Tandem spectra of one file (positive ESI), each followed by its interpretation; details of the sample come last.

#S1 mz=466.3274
33-100% | 110.0713 [C5H8N3+]	118.0862 [C5H12NO2+]	466.3273 [C25H44N3O5+ (precursor)]
8-33% | 156.0768 [C6H10N3O2+]	420.3221 [C24H42N3O3+]
0-8% | 83.0857	86.0965 [C5H12N+]	95.0605 [C5H7N2+]	112.0869 [C5H10N3+]
Annotation: The ion is C25H44N3O5+. This scan alone may not settle the call. (p = 0.95). tR 277 s.

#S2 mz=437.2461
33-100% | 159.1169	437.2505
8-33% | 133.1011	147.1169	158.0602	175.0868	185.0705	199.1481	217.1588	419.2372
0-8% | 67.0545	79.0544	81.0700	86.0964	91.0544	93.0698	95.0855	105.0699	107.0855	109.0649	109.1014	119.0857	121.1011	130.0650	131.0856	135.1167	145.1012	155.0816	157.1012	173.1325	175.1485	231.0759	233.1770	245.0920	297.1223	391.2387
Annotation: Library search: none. Candidate ion formulas, none certain: C23H37N2O4S+ (score 0.60, explains 100%). Top candidate: [M+H]+ of C23H36N2O4S. Assuming C23H37N2O4S+: main product ions: 419.2372 C23H35N2O3S+, 245.0920 C13H13N2O3+, 231.0759 C12H11N2O3+, 217.1588 C15H21O+, 199.1481 C15H19+, 185.0705 C11H9N2O+, 175.1485 C13H19+, 175.0868 C10H11N2O+, 173.1325 C13H17+, 159.1169 C12H15+, 158.0602 C10H8NO+, 157.1012 C12H13+, 155.0816 C7H11N2O2+, 147.1169 C11H15+, 145.1012 C11H13+, 135.1167 C10H15+, 133.1011 C10H13+, 131.0856 C10H11+, 130.0650 C9H8N+, 121.1011 C9H13+, 119.0857 C9H11+, 109.1014 C8H13+, 109.0649 C7H9O+, 107.0855 C8H11+, 105.0699 C8H9+, 95.0855 C7H11+, 93.0698 C7H9+, 91.0544 C7H7+, 86.0964 C5H12N+, 81.0700 C6H9+, 79.0544 C6H7+, 67.0545 C5H7+. tR 274 s.

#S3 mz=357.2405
33-100% | 67.0546 [C5H7+]	69.0702 [C5H9+]	79.0544 [C6H7+]	81.0700 [C6H9+]	91.0542 [C7H7+]	93.0699 [C7H9+]	95.0491 [C6H7O+]	95.0855 [C7H11+]	105.0699 [C8H9+]	107.0491 [C7H7O+]	107.0856 [C8H11+]	109.0648 [C7H9O+]	117.0699 [C9H9+]	119.0855 [C9H11+]	121.0648 [C8H9O+]	129.0698 [C10H9+]	131.0855 [C10H11+]	133.0648 [C9H9O+]	133.1010 [C10H13+]	135.0805 [C9H11O+]	143.0855 [C11H11+]	145.1011 [C11H13+]	147.0804 [C10H11O+]	149.0961 [C10H13O+]	155.0854 [C12H11+]	157.1011 [C12H13+]	159.0805 [C11H11O+]	161.0960 [C11H13O+]	169.1012 [C13H13+]	171.1167 [C13H15+]	183.1167 [C14H15+]	185.1324 [C14H17+]	199.1116 [C14H15O+]	321.1847	339.1956	357.2440 [C23H33O3+ (precursor)]
Annotation: Ion formula probably C23H33O3+. (p = 0.70). tR 283 s.

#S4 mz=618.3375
33-100% | 104.1070 [C5H14NO+]	184.0733 [C5H15NO4P+]
8-33% | 86.0965 [C5H12N+]	124.9998 [C2H6O4P+]
0-8% | 60.0813 [C3H10N+]	258.1101 [C8H21NO6P+]
Annotation: Likely formula C30H52NO10P ([M+H]+, ion C30H53NO10P+). Likely class: Glycerophospholipids. (p = 0.75). tR 281 s.

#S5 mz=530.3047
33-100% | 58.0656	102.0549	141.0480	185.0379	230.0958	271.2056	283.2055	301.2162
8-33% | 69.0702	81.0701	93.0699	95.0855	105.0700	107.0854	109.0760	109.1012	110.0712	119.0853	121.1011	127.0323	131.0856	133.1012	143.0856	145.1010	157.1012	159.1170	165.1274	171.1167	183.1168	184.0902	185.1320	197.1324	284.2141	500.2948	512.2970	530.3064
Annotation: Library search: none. Candidate ion formulas, none certain: C29H44N3O4S+ (score 0.74, explains 100%). Top candidate: [M+H]+ of C29H43N3O4S. Assuming C29H44N3O4S+: peaks explained: 500.2948 C28H42N3O3S+, 301.2162 C20H29O2+, 283.2055 C20H27O+, 271.2056 C19H27O+, 197.1324 C15H17+, 185.1320 C14H17+, 184.0902 C8H14N3S+, 183.1168 C14H15+, 171.1167 C13H15+, 165.1274 C11H17O+, 159.1170 C12H15+, 157.1012 C12H13+, 145.1010 C11H13+, 143.0856 C11H11+, 141.0480 C6H9N2S+, 133.1012 C10H13+, 131.0856 C10H11+, 127.0323 C5H7N2S+, 121.1011 C9H13+, 119.0853 C9H11+, 110.0712 C5H8N3+, 109.1012 C8H13+, 109.0760 C6H9N2+, 107.0854 C8H11+, 105.0700 C8H9+, 102.0549 C4H8NO2+, 95.0855 C7H11+, 93.0699 C7H9+, 81.0701 C6H9+, 69.0702 C5H9+, 58.0656 C3H8N+. Precursor loses CH2O to 500.2948. tR 257 s.

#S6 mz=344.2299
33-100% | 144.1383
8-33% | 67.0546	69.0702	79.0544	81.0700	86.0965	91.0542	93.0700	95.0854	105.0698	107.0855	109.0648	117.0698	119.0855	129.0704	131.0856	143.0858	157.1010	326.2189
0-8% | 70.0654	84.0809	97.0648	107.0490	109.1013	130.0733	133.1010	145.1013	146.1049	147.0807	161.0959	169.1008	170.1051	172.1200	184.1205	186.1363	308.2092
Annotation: Ion formula probably C22H31O3+. What was isolated is the M+1 isotope of that ion. (p = 0.88). tR 269 s.

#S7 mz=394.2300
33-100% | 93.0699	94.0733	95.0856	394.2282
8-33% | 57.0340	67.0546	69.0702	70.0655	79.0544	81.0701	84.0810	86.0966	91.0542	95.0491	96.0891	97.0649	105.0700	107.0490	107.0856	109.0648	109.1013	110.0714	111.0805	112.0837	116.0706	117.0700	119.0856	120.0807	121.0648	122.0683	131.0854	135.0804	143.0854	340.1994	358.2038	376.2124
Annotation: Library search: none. No formula scored well. Precursor loses 3 H2O to 340.1994. Low-mass fragments fit 143.0854 C11H11+, 135.0804 C9H11O+, 131.0854 C10H11+, 121.0648 C8H9O+, 120.0807 C8H10N+, 119.0856 C9H11+, 117.0700 C9H9+, 116.0706 C5H10NO2+, 111.0805 C7H11O+, 110.0714 C5H8N3+, 109.1013 C8H13+, 109.0648 C7H9O+, 107.0856 C8H11+, 107.0490 C7H7O+, 105.0700 C8H9+, 97.0649 C6H9O+, 95.0856 C7H11+, 95.0491 C6H7O+, 93.0699 C7H9+, 91.0542 C7H7+, 86.0966 C5H12N+, 84.0810 C5H10N+, 81.0701 C6H9+, 79.0544 C6H7+, 70.0655 C4H8N+, 69.0702 C5H9+, 67.0546 C5H7+, 57.0340 C3H5O+. tR 255 s.

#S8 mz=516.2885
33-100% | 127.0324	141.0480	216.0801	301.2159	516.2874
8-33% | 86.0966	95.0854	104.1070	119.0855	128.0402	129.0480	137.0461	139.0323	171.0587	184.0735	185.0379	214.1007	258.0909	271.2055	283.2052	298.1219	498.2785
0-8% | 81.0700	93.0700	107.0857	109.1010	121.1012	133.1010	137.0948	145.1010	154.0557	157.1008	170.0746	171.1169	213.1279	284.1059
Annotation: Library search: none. Candidate ion formulas, none certain: C28H42N3O4S+ (score 0.32, explains 97%). Low-mass fragments fit 171.1169 C13H15+, 157.1008 C12H13+, 145.1010 C11H13+, 137.0461 C5H5N4O+, 133.1010 C10H13+, 121.1012 C9H13+, 119.0855 C9H11+, 109.1010 C8H13+, 107.0857 C8H11+, 104.1070 C5H14NO+, 95.0854 C7H11+, 93.0700 C7H9+, 86.0966 C5H12N+, 81.0700 C6H9+. tR 280 s.

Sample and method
Source given for the study: environmental samples
Instrument: Q Exactive
Preparation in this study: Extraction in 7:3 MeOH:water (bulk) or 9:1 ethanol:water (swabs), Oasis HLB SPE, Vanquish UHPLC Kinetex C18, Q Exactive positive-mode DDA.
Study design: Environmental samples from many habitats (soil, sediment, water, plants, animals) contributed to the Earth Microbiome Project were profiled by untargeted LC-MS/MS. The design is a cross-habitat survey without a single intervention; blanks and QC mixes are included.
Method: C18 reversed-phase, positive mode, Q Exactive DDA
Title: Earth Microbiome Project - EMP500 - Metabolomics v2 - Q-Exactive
